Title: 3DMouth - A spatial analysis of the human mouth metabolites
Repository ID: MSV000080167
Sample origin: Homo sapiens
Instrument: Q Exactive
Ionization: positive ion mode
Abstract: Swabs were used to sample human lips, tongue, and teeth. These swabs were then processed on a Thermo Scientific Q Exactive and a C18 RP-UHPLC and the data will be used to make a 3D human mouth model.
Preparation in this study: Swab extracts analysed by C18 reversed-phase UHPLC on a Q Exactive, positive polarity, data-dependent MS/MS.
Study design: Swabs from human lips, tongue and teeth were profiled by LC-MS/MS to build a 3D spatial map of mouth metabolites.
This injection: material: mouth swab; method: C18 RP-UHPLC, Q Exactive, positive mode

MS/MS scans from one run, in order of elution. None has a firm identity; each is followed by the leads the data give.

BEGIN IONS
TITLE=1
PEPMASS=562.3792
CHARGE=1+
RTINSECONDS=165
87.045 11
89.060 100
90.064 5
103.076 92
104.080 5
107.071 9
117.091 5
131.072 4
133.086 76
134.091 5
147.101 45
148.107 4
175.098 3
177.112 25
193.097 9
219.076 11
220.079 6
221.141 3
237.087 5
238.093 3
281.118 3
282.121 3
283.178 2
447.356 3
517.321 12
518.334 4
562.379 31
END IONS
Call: Best ion formula, uncertain: C25H56NO12+. (p = 0.70).
Fragment ions: 87.045 C4H7O2+; 89.060 C4H9O2+; 103.076 C5H11O2+; 107.071 C4H11O3+; 117.091 C6H13O2+; 133.086 C6H13O3+; 147.101 C7H15O3+; 177.112 C8H17O4+; 517.321 C23H49O12+ loss of C2H7N; 562.379 C25H56NO12+ (precursor)

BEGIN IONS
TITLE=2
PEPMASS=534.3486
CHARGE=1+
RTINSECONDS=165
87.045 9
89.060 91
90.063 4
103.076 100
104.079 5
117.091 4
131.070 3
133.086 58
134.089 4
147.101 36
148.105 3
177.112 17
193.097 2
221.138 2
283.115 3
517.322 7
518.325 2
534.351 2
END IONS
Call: [M+NH4]+ of C23H48O12, probably COCCOCCOCCOCCOCCOCCOCCOCCOCCOCCOCCO. Likely class: Organooxygen compounds. (p = 0.77).
Ranked candidates for C23H48O12 [M+NH4]+: COCCOCCOCCOCCOCCOCCOCCOCCOCCOCCOCCO, p=77%; not listed, p=23%
Fragment ions: 87.045 C4H7O2+; 89.060 C4H9O2+; 103.076 C5H11O2+; 133.086 C6H13O3+; 147.101 C7H15O3+; 177.112 C8H17O4+; 517.322 C23H49O12+ loss of NH3; 534.351 C23H52NO12+ (precursor)

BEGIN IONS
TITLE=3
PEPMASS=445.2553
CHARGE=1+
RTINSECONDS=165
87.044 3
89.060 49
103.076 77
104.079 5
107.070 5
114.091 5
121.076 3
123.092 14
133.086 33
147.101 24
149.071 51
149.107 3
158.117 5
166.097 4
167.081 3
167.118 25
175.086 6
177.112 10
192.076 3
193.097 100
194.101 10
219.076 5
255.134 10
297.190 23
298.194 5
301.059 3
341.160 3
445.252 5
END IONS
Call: Formula candidates: C21H37N2O8+ (score 0.11, explains 97%). Fragments with one fitting formula: 89.060 C4H9O2+. Commonly read as 89.060 (polyethylene glycol unit), though other structures fit.

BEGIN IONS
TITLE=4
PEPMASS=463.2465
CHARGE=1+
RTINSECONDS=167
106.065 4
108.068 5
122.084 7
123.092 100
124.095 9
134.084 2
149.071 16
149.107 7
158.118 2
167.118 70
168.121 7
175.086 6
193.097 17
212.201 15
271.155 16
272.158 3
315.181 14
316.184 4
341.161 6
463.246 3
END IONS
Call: C25H31N6O3+; most likely C25H30N6O3 as [M+H]+. No structure assigned. Likely class: Benzene and substituted derivatives. (p = 0.87).
Fragment ions: 123.092 C7H11N2+; 149.071 C8H9N2O+; 149.107 C9H13N2+; 167.118 C9H15N2O+; 175.086 C10H11N2O+; 193.097 C10H13N2O2+; 315.181 C17H23N4O2+; 341.161 C18H21N4O3+; 463.246 C25H31N6O3+ (precursor)

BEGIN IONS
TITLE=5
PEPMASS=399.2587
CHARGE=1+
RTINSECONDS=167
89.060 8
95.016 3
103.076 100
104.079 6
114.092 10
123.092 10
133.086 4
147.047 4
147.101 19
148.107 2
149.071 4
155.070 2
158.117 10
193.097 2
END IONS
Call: Tentatively COCCOCCOCCOCCOCCOCCOCCOCCOC (C18H38O9, [M+H]+). Likely class: Organooxygen compounds. (p = 0.57).
Ranked candidates for C18H38O9 [M+H]+: COCCOCCOCCOCCOCCOCCOCCOCCOC, p=57%; not listed, p=43%
Fragment ions: 89.060 C4H9O2+; 103.076 C5H11O2+; 147.101 C7H15O3+

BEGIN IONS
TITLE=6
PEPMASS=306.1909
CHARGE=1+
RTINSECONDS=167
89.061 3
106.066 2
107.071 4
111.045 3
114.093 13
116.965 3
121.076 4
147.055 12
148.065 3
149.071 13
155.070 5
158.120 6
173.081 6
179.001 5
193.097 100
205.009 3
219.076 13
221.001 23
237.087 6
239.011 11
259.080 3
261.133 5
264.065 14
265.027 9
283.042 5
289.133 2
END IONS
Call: Best ion formula, uncertain: C14H28NO6+. A better scan would help confirm this. (p = 0.69).
Fragment ions: 107.071 C4H11O3+; 158.120 C8H16NO2+; 261.133 C12H21O6+ loss of C2H7N

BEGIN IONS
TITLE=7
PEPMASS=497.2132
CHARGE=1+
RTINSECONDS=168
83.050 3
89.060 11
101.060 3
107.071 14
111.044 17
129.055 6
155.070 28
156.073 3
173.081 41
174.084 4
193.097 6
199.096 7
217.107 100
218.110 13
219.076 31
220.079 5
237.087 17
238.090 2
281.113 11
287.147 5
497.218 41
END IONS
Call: Reads as magnesium adduct ion (MgC17H37N4O9S+). A better scan would help confirm this. (p = 0.65)

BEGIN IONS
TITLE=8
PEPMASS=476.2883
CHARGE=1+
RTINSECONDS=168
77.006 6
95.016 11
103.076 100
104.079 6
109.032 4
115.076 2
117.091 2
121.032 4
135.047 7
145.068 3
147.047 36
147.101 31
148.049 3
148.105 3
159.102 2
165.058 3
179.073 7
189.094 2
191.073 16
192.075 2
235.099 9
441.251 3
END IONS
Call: Best ion formula, uncertain: C20H46NO9S+. (p = 0.69).
Fragment ions: 77.006 C2H5OS+; 95.016 C2H7O2S+; 103.076 C5H11O2+; 109.032 C3H9O2S+; 121.032 C4H9O2S+; 135.047 C5H11O2S+; 147.047 C6H11O2S+; 147.101 C7H15O3+; 179.073 C7H15O3S+; 191.073 C8H15O3S+

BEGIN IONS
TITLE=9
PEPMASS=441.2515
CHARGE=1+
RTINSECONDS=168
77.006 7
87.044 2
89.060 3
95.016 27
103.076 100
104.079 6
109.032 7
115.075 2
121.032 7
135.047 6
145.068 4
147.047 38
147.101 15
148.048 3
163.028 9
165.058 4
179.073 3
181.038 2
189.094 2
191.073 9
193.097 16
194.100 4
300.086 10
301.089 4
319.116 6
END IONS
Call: Best ion formula, uncertain: C20H41O8S+. (p = 0.60).
Ranked candidates for C20H40O8S [M+H]+: COCCOCCOCCSCCOCCOCCOCCC(=O)OC(C)(C)C, p=37%; not listed, p=63%
Fragment ions: 77.006 C2H5OS+; 95.016 C2H7O2S+; 103.076 C5H11O2+; 109.032 C3H9O2S+; 121.032 C4H9O2S+; 135.047 C5H11O2S+; 145.068 C7H13OS+; 147.047 C6H11O2S+; 147.101 C7H15O3+; 165.058 C6H13O3S+; 191.073 C8H15O3S+

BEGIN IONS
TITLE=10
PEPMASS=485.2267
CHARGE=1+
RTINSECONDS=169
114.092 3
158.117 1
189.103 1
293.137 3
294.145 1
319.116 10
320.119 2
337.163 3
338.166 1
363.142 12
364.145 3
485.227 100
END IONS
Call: C25H30N6NaO3+; most likely C25H30N6O3 as [M+Na]+. No structure assigned. (p = 0.79).
Fragment ions: 114.092 C6H12NO+; 158.117 C8H16NO2+; 189.103 C11H13N2O+; 294.145 C17H21NNaO2+; 485.227 C25H30N6NaO3+ (precursor)

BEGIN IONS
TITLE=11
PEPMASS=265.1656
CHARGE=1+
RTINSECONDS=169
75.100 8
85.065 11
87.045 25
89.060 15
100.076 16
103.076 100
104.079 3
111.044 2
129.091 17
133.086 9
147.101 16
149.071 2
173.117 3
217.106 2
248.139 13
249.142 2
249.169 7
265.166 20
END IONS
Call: Best ion formula, uncertain: C13H21N4O2+. A better scan would help confirm this. (p = 0.72).
Fragment ions: 85.065 C5H9O+; 87.045 C4H7O2+; 100.076 C5H10NO+; 103.076 C5H11O2+; 129.091 C7H13O2+; 248.139 C13H18N3O2+ loss of NH3; 265.166 C13H21N4O2+ (precursor)

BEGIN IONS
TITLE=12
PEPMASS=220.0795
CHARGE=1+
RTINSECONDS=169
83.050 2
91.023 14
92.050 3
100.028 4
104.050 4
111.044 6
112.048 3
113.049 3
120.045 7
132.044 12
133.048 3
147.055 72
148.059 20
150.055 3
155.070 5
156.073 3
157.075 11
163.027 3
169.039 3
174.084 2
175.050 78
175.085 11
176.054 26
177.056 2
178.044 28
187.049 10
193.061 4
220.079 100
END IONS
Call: Ion formula C11H11N2O3+; adduct and structure open. What was isolated is the M+1 isotope of that ion. (p = 0.96)

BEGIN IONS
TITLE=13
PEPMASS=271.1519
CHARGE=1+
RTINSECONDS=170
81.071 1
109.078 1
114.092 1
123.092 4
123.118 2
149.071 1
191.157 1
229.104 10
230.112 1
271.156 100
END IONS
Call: Best ion formula, uncertain: C15H19N4O+. A better scan would help confirm this.

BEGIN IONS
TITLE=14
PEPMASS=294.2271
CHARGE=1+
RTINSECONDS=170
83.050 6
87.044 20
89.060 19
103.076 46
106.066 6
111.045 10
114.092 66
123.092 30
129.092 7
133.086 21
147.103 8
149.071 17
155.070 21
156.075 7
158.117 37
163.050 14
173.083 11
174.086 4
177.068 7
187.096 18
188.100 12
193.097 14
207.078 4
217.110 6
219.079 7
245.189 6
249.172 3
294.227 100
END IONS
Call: Best ion formula, uncertain: C14H32NO5+. A better scan would help confirm this. (p = 0.78).
Fragment ions: 83.050 C5H7O+; 87.044 C4H7O2+; 89.060 C4H9O2+; 103.076 C5H11O2+; 111.045 C6H7O2+; 129.092 C7H13O2+; 133.086 C6H13O3+; 147.103 C7H15O3+; 158.117 C8H16NO2+; 249.172 C12H25O5+ loss of C2H7N; 294.227 C14H32NO5+ (precursor)

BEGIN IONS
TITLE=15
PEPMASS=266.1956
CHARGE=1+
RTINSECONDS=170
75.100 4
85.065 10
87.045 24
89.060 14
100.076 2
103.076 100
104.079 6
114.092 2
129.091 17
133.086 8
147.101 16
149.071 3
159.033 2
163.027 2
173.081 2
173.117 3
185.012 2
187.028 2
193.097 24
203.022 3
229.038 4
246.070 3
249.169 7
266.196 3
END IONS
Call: Best ion formula, uncertain: C12H28NO5+. (p = 0.55).
Ranked candidates for C12H24O5 [M+NH4]+: 3-[2-[2-[2-(2-methoxyethoxy)ethoxy]ethoxy]ethoxy]prop-1-ene, C=CCOCCOCCOCCOCCOC, p=28%; not listed, p=72%
Fragment ions: 85.065 C5H9O+; 87.045 C4H7O2+; 89.060 C4H9O2+; 103.076 C5H11O2+; 129.091 C7H13O2+; 133.086 C6H13O3+; 147.101 C7H15O3+; 249.169 C12H25O5+ loss of NH3; 266.196 C12H28NO5+ (precursor)

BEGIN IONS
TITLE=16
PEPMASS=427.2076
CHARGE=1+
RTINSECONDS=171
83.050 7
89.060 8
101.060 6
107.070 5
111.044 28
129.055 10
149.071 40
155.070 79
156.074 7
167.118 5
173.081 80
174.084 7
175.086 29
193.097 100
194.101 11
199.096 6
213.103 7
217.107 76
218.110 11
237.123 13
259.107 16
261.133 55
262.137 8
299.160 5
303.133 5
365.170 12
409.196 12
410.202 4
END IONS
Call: C20H31N2O8+; most likely C20H30N2O8 as [M+H]+. No structure assigned. (p = 0.88).
Fragment ions: 83.050 C5H7O+; 89.060 C4H9O2+; 101.060 C5H9O2+; 107.070 C4H11O3+; 111.044 C6H7O2+; 129.055 C6H9O3+; 149.071 C8H9N2O+; 167.118 C9H15N2O+; 175.086 C10H11N2O+; 193.097 C10H13N2O2+; 199.096 C10H15O4+; 213.103 C13H13N2O+; 217.107 C10H17O5+; 237.123 C12H17N2O3+; 261.133 C12H21O6+; 299.160 C14H23N2O5+; 365.170 C18H25N2O6+ loss of C2H6O2; 409.196 C20H29N2O7+ loss of H2O

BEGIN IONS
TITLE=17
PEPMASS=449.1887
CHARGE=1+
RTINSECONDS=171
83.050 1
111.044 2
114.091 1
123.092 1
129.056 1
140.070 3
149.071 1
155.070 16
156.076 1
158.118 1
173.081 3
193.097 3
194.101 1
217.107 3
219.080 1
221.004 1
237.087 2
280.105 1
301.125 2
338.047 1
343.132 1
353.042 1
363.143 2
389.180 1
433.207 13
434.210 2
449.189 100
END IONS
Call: C20H30N2NaO8+; most likely C20H30N2O8 as [M+Na]+. No structure assigned. This ion alone may not settle the call. (p = 0.82).
Fragment ions: 83.050 C5H7O+; 111.044 C6H7O2+; 114.091 C6H12NO+; 123.092 C7H11N2+; 149.071 C8H9N2O+; 158.118 C8H16NO2+; 280.105 C10H18NO8+; 301.125 C12H22NaO7+; 343.132 C18H19N2O5+; 449.189 C20H30N2NaO8+ (precursor)

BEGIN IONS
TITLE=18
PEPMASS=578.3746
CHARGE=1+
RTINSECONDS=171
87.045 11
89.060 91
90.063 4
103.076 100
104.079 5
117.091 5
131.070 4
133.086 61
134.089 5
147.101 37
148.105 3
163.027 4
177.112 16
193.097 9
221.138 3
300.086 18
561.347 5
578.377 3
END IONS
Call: [M+NH4]+ of C25H52O13, probably COCCOCCOCCOCCOCCOCCOCCOCCOCCOCCOCCOCCO. Likely class: Organooxygen compounds. (p = 0.70).
Ranked candidates for C25H52O13 [M+NH4]+: COCCOCCOCCOCCOCCOCCOCCOCCOCCOCCOCCOCCO, p=70%; not listed, p=30%
Fragment ions: 87.045 C4H7O2+; 89.060 C4H9O2+; 103.076 C5H11O2+; 117.091 C6H13O2+; 131.070 C6H11O3+; 133.086 C6H13O3+; 147.101 C7H15O3+; 177.112 C8H17O4+; 561.347 C25H53O13+ loss of NH3; 578.377 C25H56NO13+ (precursor)

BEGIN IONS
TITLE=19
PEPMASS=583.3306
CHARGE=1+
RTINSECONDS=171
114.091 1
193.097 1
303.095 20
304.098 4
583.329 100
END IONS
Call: Tentatively COCCOCCOCCOCCOCCOCCOCCOCCOCCOCCOCCOCCO (C25H52O13, [M+Na]+). Likely class: Organooxygen compounds. This ion alone may not settle the call. (p = 0.65).
Fragment ions: 303.095 C9H19O11+; 583.329 C25H52NaO13+ (precursor)
